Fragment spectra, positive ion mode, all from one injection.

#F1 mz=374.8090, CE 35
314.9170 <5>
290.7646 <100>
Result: Reads as inorganic or metal-containing ion. RT = 334 s

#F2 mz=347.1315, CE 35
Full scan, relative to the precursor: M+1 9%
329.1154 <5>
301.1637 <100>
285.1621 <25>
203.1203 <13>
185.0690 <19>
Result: The ion is C13H24NaO9+. A better scan would help confirm this. Some main peaks are unassigned, so the spectrum may be mixed. RT = 1178 s

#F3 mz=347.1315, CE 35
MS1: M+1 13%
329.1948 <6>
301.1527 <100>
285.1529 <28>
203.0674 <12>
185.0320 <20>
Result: The ion is C13H24NaO9+. A better scan would help confirm this. Some main peaks are unassigned, so the spectrum may be mixed. RT = 1173 s

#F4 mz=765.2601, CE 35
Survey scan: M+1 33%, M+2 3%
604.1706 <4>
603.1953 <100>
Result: Tentatively Eleutheroside E, COc1cc(C2OCC3C(c4cc(OC)c(OC5OC(CO)C(O)C(O)C5O)c(OC)c4)OCC23)cc(OC)c1OC1OC(CO)C(O)C(O)C1O or a related isomer (C34H46O18, [M+Na]+). RT = 1629 s.
Candidates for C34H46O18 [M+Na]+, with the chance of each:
Eleutheroside E, COc1cc(C2OCC3C(c4cc(OC)c(OC5OC(CO)C(O)C(O)C5O)c(OC)c4)OCC23)cc(OC)c1OC1OC(CO)C(O)C(O)C1O: 0.56
none of these: 0.44

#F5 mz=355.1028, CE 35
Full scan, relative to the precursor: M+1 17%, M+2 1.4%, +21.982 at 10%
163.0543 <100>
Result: [M+H]+ of C16H18O9; probably Chlorogenic Acid, O=C(C=Cc1ccc(O)c(O)c1)OC1CC(O)(C(=O)O)CC(O)C1O or a near isomer. A better scan would help confirm this. RT = 1453 s.
Candidates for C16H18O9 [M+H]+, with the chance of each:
Chlorogenic Acid, O=C(C=Cc1ccc(O)c(O)c1)OC1CC(O)(C(=O)O)CC(O)C1O: 0.43
Cryptochlorogenic acid, O=C(C=Cc1ccc(O)c(O)c1)OC1C(O)CC(O)(C(=O)O)CC1O: 0.10
1-Caffeoylquinic acid, O=C(C=Cc1ccc(O)c(O)c1)OC1(C(=O)O)CC(O)C(O)C(O)C1: 0.08
O=C(C=Cc1ccc(O)c(O)c1)OC1CC(O)C(C(=O)O)C(O)C1O: 0.03
O=C(C=Cc1ccc(O)c(O)c1)OC(=O)C1(O)CC(O)C(O)C(O)C1: 0.03
none of these: 0.33
Assigned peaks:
163.0543 = C13H7+ (C3H12O9 lost)

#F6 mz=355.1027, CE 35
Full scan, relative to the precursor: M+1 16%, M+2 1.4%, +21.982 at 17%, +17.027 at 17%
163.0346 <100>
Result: The ion is C16H19O9+. A better scan would help confirm this. Some main peaks are unassigned, so the spectrum may be mixed. RT = 1459 s

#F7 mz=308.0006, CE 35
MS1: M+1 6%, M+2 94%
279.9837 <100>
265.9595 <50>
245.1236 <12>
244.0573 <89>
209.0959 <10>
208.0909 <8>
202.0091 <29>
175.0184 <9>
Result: Reads as inorganic or metal-containing ion. RT = 749 s

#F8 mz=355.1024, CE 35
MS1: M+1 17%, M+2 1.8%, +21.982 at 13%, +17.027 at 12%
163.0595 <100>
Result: [M+H]+ of C16H18O9; probably Chlorogenic Acid, O=C(C=Cc1ccc(O)c(O)c1)OC1CC(O)(C(=O)O)CC(O)C1O or a near isomer. A better scan would help confirm this. RT = 1458 s.
Candidates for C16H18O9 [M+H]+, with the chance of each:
Chlorogenic Acid, O=C(C=Cc1ccc(O)c(O)c1)OC1CC(O)(C(=O)O)CC(O)C1O: 0.43
Cryptochlorogenic acid, O=C(C=Cc1ccc(O)c(O)c1)OC1C(O)CC(O)(C(=O)O)CC1O: 0.10
1-Caffeoylquinic acid, O=C(C=Cc1ccc(O)c(O)c1)OC1(C(=O)O)CC(O)C(O)C(O)C1: 0.08
O=C(C=Cc1ccc(O)c(O)c1)OC1CC(O)C(C(=O)O)C(O)C1O: 0.03
O=C(C=Cc1ccc(O)c(O)c1)OC(=O)C1(O)CC(O)C(O)C(O)C1: 0.03
none of these: 0.33
Assigned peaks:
163.0595 = C6H11O5+ (C10H8O4 lost)

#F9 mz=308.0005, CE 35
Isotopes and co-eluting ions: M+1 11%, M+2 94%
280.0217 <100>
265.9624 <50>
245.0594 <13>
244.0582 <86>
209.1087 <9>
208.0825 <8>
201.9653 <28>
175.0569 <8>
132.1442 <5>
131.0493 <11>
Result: Reads as inorganic or metal-containing ion. A better scan would help confirm this. RT = 1929 s

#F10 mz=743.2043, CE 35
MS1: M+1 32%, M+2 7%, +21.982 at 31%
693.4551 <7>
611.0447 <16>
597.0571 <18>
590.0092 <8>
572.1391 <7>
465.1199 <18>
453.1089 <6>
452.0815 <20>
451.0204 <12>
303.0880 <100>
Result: Best ion formula, uncertain: C32H39O20+. RT = 1660 s.
Assigned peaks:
303.0880 = C16H15O6+
451.0204 = C11H15O19+
453.1089 = C13H25O17+
465.1199 = C18H25O14+

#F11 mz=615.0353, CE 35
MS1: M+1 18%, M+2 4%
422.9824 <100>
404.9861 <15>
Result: Reads as inorganic or metal-containing ion. RT = 467 s

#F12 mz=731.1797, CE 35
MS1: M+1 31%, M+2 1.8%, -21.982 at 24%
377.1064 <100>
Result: Best ion formula, uncertain: C32H36NaO18+. RT = 1542 s

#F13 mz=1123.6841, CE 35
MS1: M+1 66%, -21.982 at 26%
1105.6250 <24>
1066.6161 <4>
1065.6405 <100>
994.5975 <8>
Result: Best ion formula, uncertain: C60H92N8NaO11+. RT = 227 s

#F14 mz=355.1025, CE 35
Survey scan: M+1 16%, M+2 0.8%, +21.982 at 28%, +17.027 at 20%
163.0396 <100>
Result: [M+H]+ of C16H18O9; best candidate, uncertain: Chlorogenic Acid, O=C(C=Cc1ccc(O)c(O)c1)OC1CC(O)(C(=O)O)CC(O)C1O. RT = 1462 s.
Candidates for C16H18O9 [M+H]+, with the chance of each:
Chlorogenic Acid, O=C(C=Cc1ccc(O)c(O)c1)OC1CC(O)(C(=O)O)CC(O)C1O: 0.50
Cryptochlorogenic acid, O=C(C=Cc1ccc(O)c(O)c1)OC1C(O)CC(O)(C(=O)O)CC1O: 0.12
1-Caffeoylquinic acid, O=C(C=Cc1ccc(O)c(O)c1)OC1(C(=O)O)CC(O)C(O)C(O)C1: 0.09
O=C(C=Cc1ccc(O)c(O)c1)OC1CC(O)C(C(=O)O)C(O)C1O: 0.04
O=C(C=Cc1ccc(O)c(O)c1)OC(=O)C1(O)CC(O)C(O)C(O)C1: 0.04
none of these: 0.21
Assigned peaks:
163.0396 = C9H7O3+ (C7H12O6 lost)

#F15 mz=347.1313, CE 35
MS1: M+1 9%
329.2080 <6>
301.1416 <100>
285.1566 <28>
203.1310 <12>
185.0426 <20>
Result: The ion is C13H24NaO9+. A better scan would help confirm this. Some main peaks are unassigned, so the spectrum may be mixed. RT = 1184 s

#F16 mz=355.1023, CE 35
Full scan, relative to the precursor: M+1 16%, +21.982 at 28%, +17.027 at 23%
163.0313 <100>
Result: The ion is C16H19O9+. A better scan would help confirm this. Some main peaks are unassigned, so the spectrum may be mixed. RT = 1464 s

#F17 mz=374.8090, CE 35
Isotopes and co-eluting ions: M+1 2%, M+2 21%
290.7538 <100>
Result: Reads as inorganic or metal-containing ion. RT = 338 s

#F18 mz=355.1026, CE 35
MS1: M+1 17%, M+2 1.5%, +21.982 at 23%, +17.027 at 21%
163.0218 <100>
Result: The ion is C16H19O9+. A better scan would help confirm this. Some main peaks are unassigned, so the spectrum may be mixed. RT = 1461 s

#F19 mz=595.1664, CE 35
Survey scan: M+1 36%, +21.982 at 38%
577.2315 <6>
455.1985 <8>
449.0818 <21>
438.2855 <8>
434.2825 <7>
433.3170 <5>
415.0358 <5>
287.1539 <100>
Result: Best ion formula, uncertain: C27H31O15+. A better scan would help confirm this. Some main peaks are unassigned, so the spectrum may be mixed. RT = 1942 s

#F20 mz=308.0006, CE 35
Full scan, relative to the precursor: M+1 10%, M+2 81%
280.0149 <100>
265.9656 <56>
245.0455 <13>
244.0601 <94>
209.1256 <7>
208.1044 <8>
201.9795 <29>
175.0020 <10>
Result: Reads as inorganic or metal-containing ion. A better scan would help confirm this. RT = 742 s

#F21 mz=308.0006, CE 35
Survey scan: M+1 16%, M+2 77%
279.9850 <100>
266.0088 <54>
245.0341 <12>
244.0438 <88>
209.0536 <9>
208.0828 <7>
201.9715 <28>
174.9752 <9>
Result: Reads as inorganic or metal-containing ion. A better scan would help confirm this. RT = 739 s

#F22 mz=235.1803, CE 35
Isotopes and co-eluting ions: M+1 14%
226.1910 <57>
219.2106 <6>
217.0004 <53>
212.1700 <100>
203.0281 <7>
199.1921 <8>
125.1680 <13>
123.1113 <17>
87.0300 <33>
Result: Best ion formula, uncertain: C14H23N2O+. Some main peaks are unassigned, so the spectrum may be mixed. RT = 513 s

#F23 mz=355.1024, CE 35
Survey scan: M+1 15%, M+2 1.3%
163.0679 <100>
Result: The ion is C16H19O9+. A better scan would help confirm this. Some main peaks are unassigned, so the spectrum may be mixed. RT = 1451 s

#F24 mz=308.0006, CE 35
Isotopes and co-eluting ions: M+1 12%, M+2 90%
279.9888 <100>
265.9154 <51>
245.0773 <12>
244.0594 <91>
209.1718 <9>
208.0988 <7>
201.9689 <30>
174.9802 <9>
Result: Reads as inorganic or metal-containing ion. A better scan would help confirm this. RT = 747 s

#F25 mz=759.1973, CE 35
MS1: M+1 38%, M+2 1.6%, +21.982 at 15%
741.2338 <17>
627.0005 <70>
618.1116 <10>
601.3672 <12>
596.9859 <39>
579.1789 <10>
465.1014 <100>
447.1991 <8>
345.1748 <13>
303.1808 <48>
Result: Best ion formula, uncertain: C32H39O21+. RT = 1296 s.
Candidates, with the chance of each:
Delphinidin 5-O-glucoside 3-O-sambubioside, OCC1OC(Oc2cc(O)cc3[o+]c(-c4cc(O)c(O)c(O)c4)c(OC4OC(CO)C(O)C(O)C4OC4OCC(O)C(O)C4O)cc23)C(O)C(O)C1O as [M]+: 0.13
Peltatoside 7-O-beta-glucopyranoside, O=c1c(OC2OC(COC3OCC(O)C(O)C3O)C(O)C(O)C2O)c(-c2ccc(O)c(O)c2)oc2cc(OC3OC(CO)C(O)C(O)C3O)cc(O)c12 as [M+H]+: 0.08
none of these: 0.79
Assigned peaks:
303.1808 = C15H27O6+
345.1748 = C13H29O10+
465.1014 = C21H21O12+

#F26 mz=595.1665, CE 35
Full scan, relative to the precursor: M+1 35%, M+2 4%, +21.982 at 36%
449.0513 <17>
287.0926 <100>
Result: Best ion formula, uncertain: C27H31O15+. RT = 1944 s.
Assigned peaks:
287.0926 = C16H15O5+

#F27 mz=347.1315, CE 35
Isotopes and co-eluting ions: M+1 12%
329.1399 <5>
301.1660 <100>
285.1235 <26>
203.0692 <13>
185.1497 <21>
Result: The ion is C13H24NaO9+. A better scan would help confirm this. Some main peaks are unassigned, so the spectrum may be mixed. RT = 1171 s

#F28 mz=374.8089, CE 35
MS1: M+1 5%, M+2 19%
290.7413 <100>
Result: Reads as inorganic or metal-containing ion. RT = 340 s

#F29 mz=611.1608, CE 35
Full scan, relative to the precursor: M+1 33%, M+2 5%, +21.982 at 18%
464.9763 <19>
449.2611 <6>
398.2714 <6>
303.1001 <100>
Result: Best ion formula, uncertain: C27H31O16+. RT = 1816 s.
Assigned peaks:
303.1001 = C20H15O3+

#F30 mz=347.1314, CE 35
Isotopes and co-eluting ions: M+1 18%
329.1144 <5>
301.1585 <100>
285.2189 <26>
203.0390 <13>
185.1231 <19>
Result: The ion is C13H24NaO9+. A better scan would help confirm this. Some main peaks are unassigned, so the spectrum may be mixed. RT = 1182 s

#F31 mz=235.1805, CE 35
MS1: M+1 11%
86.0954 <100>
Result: Best ion formula, uncertain: C14H23N2O+. RT = 589 s.
Assigned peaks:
86.0954 = C5H12N+ (C9H11NO lost)

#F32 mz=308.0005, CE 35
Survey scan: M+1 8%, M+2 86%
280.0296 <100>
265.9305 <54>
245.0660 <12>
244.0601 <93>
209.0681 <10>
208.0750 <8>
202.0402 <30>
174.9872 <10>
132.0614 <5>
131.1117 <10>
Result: Reads as inorganic or metal-containing ion. A better scan would help confirm this. RT = 1925 s

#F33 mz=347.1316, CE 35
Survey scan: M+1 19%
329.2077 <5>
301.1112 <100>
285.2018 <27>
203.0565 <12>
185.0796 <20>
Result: The ion is C13H24NaO9+. A better scan would help confirm this. Some main peaks are unassigned, so the spectrum may be mixed. RT = 1177 s

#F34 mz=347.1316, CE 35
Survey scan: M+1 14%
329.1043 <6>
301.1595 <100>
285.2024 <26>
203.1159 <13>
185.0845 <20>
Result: The ion is C13H24NaO9+. A better scan would help confirm this. Some main peaks are unassigned, so the spectrum may be mixed. RT = 1169 s

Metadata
Organism listed for the study: Eucommia ulmoides
Acquired on: LTQ-FT (Thermo Fisher Scientific)
Run details: tissue: leaf; organism: Eucommia ulmoides; isolate: KDRI2022_SE33_EU0001
Study: Eucommia ulmoides leaf metabolite analysis
Repository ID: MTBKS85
